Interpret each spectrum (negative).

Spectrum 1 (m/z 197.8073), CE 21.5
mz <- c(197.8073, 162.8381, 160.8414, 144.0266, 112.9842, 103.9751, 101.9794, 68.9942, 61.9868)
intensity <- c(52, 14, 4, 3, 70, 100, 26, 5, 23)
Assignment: Reads as inorganic or metal-containing ion. The spectrum may be mixed. RT 28.6 min.

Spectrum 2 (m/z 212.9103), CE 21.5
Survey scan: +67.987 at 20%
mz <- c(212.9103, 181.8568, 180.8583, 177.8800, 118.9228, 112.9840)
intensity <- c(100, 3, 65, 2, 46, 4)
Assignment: Reads as inorganic or metal-containing ion. RT 28.5 min.

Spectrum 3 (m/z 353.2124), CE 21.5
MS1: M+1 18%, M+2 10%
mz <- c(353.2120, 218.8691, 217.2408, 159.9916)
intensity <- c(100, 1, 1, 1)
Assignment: Best ion formula, uncertain: C23H29O3-. This scan alone may not settle the call. RT 28.5 min.

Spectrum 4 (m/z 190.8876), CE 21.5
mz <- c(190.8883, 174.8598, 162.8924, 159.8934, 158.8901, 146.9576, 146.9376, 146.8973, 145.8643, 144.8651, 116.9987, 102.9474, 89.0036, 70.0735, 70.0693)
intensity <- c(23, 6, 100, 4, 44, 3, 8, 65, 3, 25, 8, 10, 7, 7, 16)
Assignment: Reads as inorganic or metal-containing ion. The spectrum may be mixed. RT 28.6 min.

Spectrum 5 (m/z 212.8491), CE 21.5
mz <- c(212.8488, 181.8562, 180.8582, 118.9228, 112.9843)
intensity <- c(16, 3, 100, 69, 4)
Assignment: Reads as inorganic or metal-containing ion. The spectrum may be mixed. RT 28.6 min.

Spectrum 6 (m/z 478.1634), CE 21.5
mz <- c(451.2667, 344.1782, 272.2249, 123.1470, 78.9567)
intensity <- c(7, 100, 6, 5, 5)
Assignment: Tentative formulas, best first: C23H29NO8P- 0.16. RT 28.6 min.

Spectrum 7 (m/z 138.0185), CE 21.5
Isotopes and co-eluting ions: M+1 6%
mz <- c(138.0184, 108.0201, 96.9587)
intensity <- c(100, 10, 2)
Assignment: Reads as inorganic or metal-containing ion. This scan alone may not settle the call. RT 28.5 min.

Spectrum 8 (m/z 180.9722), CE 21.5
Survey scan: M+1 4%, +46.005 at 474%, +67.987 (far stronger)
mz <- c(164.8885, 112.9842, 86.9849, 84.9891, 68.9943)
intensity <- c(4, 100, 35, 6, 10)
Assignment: Reads as inorganic or metal-containing ion. RT 28.5 min.

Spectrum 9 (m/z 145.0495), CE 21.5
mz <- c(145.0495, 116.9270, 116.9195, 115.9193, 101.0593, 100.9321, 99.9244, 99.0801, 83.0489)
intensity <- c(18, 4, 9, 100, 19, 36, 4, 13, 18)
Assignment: Reads as inorganic or metal-containing ion. The spectrum may be mixed. RT 28.6 min.

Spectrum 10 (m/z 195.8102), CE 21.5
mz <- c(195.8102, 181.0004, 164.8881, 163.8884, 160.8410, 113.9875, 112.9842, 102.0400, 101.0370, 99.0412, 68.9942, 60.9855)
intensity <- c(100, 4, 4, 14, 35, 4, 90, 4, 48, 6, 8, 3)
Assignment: Reads as inorganic or metal-containing ion. RT 28.5 min.

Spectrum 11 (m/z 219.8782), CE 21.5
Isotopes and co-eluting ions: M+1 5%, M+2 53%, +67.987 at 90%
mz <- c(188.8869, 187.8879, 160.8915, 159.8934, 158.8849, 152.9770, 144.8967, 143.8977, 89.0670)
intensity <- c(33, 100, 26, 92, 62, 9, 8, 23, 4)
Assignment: Reads as inorganic or metal-containing ion. RT 28.6 min.

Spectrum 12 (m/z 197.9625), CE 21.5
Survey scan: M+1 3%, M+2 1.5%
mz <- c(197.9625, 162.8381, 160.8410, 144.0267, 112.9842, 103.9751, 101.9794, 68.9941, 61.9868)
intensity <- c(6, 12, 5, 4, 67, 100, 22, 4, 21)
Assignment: Reads as inorganic or metal-containing ion. RT 28.6 min.

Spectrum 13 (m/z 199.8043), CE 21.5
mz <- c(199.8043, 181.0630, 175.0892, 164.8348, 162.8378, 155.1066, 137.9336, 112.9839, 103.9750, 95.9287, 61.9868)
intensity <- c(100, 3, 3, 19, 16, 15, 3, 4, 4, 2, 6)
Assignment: Reads as inorganic or metal-containing ion. RT 28.6 min.

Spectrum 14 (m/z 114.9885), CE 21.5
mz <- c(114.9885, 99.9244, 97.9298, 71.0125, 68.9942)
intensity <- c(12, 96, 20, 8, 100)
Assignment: Reads as inorganic or metal-containing ion. This scan alone may not settle the call. The spectrum may be mixed. RT 28.6 min.

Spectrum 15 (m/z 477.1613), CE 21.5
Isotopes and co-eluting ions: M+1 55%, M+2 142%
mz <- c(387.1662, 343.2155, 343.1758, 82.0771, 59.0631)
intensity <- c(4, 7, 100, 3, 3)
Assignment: Not annotated. RT 28.6 min.

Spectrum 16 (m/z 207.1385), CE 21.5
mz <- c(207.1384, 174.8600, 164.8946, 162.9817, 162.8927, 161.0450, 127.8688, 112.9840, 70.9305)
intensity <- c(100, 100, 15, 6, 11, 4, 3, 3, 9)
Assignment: Reads as inorganic or metal-containing ion. The spectrum may be mixed. RT 28.6 min.

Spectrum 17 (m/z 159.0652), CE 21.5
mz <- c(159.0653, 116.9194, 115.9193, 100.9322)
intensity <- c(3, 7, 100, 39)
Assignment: Reads as inorganic or metal-containing ion. The spectrum may be mixed. RT 28.6 min.

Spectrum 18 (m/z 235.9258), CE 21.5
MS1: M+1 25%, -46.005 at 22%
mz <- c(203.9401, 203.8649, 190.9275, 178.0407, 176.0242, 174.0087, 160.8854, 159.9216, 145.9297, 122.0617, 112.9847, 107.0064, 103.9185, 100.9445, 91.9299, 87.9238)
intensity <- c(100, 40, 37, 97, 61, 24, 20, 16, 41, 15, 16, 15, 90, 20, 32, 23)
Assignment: Reads as inorganic or metal-containing ion. RT 28.5 min.

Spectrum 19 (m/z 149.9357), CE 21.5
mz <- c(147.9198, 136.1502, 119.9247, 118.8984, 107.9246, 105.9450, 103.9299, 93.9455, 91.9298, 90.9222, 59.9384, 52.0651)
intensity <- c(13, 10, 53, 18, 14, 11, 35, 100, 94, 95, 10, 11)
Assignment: Reads as inorganic or metal-containing ion. RT 28.5 min.

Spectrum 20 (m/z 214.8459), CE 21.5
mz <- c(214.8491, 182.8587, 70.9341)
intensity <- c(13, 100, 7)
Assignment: Reads as inorganic or metal-containing ion. This scan alone may not settle the call. The spectrum may be mixed. RT 28.6 min.

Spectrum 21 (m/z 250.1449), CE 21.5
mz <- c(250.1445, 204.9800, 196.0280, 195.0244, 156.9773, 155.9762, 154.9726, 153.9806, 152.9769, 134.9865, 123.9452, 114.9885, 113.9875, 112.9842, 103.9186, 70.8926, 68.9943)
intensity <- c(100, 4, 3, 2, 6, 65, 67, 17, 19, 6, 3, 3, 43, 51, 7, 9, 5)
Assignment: Reads as inorganic or metal-containing ion. The spectrum may be mixed. RT 28.6 min.

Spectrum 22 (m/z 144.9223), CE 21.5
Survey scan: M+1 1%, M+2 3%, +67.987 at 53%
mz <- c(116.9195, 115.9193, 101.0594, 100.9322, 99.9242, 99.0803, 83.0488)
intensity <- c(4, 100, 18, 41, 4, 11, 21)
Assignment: Reads as inorganic or metal-containing ion. RT 28.6 min.

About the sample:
Organism or sample type: Solanum lycopersicum
MS platform: Thermo Q Exactive Plus Orbitrap
Strain: Moneymaker
Treatment: hypoxia (48 h waterlogging)
Extract: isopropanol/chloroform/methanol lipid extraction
Method: C30 reversed phase, negative mode
Material: roots
Run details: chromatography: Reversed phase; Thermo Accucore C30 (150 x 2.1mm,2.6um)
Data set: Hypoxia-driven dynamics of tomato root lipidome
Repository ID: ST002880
